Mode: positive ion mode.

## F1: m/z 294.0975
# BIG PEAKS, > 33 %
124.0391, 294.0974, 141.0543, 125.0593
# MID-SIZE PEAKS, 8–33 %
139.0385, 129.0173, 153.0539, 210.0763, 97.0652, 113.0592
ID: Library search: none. Candidate ion formulas, none certain: C14H16NO6+ 0.77. The first would be C14H15NO6 as [M+H]+. Small ions: 153.0539 C8H9O3+, 141.0543 C7H9O3+, 139.0385 C7H7O3+, 125.0593 C7H9O2+, 124.0391 C6H6NO2+, 113.0592 C6H9O2+. Retention 0.3 min.

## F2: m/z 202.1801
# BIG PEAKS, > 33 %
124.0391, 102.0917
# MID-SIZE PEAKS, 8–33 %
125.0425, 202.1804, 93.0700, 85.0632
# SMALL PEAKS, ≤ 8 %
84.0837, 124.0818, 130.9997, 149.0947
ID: The ion is C11H24NO2+. A better scan would help confirm this. Much of the strong signal is not assigned to this ion. Retention 0.3 min.

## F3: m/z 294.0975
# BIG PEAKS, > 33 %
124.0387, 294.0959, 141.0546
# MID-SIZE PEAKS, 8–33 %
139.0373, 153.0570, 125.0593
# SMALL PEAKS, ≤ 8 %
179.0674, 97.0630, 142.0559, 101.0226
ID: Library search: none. No confident formula. Small ions: 141.0546 C7H9O3+, 125.0593 C7H9O2+, 124.0387 C6H6NO2+, 101.0226 C4H5O3+. Retention 0.3 min.

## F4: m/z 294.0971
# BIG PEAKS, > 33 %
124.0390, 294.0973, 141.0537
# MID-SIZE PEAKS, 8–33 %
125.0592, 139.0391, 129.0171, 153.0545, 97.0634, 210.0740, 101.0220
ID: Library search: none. No confident formula. Small ions: 153.0545 C8H9O3+, 139.0391 C7H7O3+, 125.0592 C7H9O2+, 124.0390 C6H6NO2+. Retention 0.3 min.

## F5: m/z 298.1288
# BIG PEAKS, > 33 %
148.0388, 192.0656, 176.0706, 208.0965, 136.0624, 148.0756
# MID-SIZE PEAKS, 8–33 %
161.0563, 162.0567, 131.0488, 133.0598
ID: Likely formula C14H19NO6 ([M+H]+, ion C14H20NO6+). (p = 0.82). Retention 0.8 min.
Ranked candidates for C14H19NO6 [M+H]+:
  Triticone E, CCC=C1C=CC(=O)C(O)C12C(=O)N(OC)C(C)(O)C2O (0.22)
  CCOC(=O)C1=C(C)NC(C)=C(C(=O)OCC)C1C(=O)O (0.04)
  not listed (0.74)

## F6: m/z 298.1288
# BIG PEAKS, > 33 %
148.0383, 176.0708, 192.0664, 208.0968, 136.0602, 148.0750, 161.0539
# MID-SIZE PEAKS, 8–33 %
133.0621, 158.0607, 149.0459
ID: Likely formula C14H19NO6 ([M+H]+, ion C14H20NO6+). (p = 0.82). Retention 0.9 min.
Ranked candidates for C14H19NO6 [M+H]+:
  Triticone E, CCC=C1C=CC(=O)C(O)C12C(=O)N(OC)C(C)(O)C2O (0.22)
  CCOC(=O)C1=C(C)NC(C)=C(C(=O)OCC)C1C(=O)O (0.04)
  not listed (0.74)

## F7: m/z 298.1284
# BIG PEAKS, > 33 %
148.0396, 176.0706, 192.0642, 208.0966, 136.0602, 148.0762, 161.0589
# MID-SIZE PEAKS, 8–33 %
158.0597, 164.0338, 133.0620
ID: Likely formula C14H19NO6 ([M+H]+, ion C14H20NO6+). (p = 0.81). Retention 0.9 min.
Ranked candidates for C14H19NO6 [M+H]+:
  Triticone E, CCC=C1C=CC(=O)C(O)C12C(=O)N(OC)C(C)(O)C2O (0.22)
  CCOC(=O)C1=C(C)NC(C)=C(C(=O)OCC)C1C(=O)O (0.04)
  not listed (0.74)

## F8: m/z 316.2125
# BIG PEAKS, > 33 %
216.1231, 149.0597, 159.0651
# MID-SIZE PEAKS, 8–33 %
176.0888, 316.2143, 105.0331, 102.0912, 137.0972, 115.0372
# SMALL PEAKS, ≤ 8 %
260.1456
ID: [M+H]+ of C16H29NO5; a weak lead is COC(=O)CCC(=O)OCCN1C(C)(C)CC(O)CC1(C)C or something close to it. (p = 0.52). Retention 1.5 min.
Ranked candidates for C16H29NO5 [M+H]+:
  COC(=O)CCC(=O)OCCN1C(C)(C)CC(O)CC1(C)C (0.41)
  C=C(CC(=O)OC)OOCCN1C(C)(C)CC(O)CC1(C)C (0.07)
  COC(=O)CCC(=O)OCCN1C(C)(C)CCC(O)C1(C)C (0.05)
  not listed (0.47)

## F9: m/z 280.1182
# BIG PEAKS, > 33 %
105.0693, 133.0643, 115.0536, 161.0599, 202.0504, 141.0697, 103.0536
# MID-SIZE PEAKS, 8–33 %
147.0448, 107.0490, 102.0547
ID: Tentatively C=C1C(O)C2(C(=O)N1OC)C(=CCC)C=CC(=O)C2O (C14H17NO5, [M+H]+). (p = 0.56). Retention 2.1 min.
Ranked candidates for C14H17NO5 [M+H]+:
  C=C1C(O)C2(C(=O)N1OC)C(=CCC)C=CC(=O)C2O (0.56)
  CCC=C1C=CC(=O)C(O)C12C(=O)N(OC)C1(C)OC21 (0.07)
  not listed (0.37)

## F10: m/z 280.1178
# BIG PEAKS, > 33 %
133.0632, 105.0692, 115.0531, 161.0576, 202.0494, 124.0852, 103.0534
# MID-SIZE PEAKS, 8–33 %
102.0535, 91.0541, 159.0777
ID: Likely formula C14H17NO5 ([M+H]+, ion C14H18NO5+). A better scan would help confirm this. (p = 0.77). Retention 2.1 min.

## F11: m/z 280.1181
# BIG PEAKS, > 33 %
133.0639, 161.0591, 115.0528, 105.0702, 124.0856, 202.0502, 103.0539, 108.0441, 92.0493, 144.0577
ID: Tentatively C=C1C(O)C2(C(=O)N1OC)C(=CCC)C=CC(=O)C2O (C14H17NO5, [M+H]+). (p = 0.57). Retention 2.2 min.
Ranked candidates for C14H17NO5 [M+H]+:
  C=C1C(O)C2(C(=O)N1OC)C(=CCC)C=CC(=O)C2O (0.57)
  CCC=C1C=CC(=O)C(O)C12C(=O)N(OC)C1(C)OC21 (0.07)
  not listed (0.36)

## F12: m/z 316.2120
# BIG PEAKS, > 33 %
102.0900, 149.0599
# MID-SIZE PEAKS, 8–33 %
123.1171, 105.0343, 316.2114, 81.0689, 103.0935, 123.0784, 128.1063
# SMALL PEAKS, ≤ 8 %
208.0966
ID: Best ion formula, uncertain: C16H30NO5+. A better scan would help confirm this. Retention 2.2 min.

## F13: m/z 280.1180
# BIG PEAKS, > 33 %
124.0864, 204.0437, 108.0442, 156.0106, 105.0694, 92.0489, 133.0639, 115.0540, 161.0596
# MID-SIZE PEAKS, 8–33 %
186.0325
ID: Best ion formula, uncertain: C14H18NO5+. (p = 0.55). Retention 2.2 min.

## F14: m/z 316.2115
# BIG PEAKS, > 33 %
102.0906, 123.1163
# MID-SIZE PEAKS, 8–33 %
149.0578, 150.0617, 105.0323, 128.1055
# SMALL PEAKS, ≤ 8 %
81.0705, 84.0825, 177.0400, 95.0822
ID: Best ion formula, uncertain: C16H30NO5+. A better scan would help confirm this. (p = 0.84). Retention 2.2 min.

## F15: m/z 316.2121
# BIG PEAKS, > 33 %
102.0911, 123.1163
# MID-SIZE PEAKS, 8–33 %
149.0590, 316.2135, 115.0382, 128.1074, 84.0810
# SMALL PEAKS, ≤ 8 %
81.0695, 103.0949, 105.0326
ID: Likely formula C16H29NO5 ([M+H]+, ion C16H30NO5+). Likely class: Fatty Acyls. (p = 0.88). Retention 2.3 min.
Ranked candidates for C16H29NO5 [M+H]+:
  COC(=O)CCC(=O)OCCN1C(C)(C)CC(O)CC1(C)C (0.11)
  CC1(C)CC(OC(=O)CCCC(=O)O)CC(C)(C)N1CCO (in silico) (0.03)
  COC(=O)CCC(=O)OC1CC(C)(C)N(CCO)C(C)(C)C1 (in silico) (0.03)
  not listed (0.83)

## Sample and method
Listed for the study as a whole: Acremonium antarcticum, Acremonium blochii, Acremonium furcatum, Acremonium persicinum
Instrument: impact HD
Preparation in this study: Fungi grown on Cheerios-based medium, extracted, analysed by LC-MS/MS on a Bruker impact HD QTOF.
Method: LC-MS/MS, Bruker impact HD
Medium: Cheerios-based medium
Data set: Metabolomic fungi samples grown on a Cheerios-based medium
